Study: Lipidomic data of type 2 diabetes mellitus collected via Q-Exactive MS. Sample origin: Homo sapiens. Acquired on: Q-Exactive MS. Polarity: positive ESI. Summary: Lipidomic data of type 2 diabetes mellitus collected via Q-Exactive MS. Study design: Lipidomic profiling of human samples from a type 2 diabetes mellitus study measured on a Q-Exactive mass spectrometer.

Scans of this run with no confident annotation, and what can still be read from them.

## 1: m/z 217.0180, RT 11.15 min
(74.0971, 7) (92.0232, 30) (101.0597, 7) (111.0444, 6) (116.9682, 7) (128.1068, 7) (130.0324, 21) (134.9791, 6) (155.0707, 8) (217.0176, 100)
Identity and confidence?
Small ions: 111.0444 C6H7O2+.

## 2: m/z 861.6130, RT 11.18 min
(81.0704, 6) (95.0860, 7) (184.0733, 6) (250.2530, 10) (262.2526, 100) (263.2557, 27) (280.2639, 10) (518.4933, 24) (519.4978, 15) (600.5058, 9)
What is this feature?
Ion formula C46H86NO13+; adduct and structure open. The selected precursor is its M+1 isotope peak.

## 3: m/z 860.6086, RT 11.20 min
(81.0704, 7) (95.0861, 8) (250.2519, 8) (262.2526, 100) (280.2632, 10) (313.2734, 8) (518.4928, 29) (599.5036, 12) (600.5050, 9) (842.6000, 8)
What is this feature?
Ion formula C46H86NO13+; adduct and structure open.
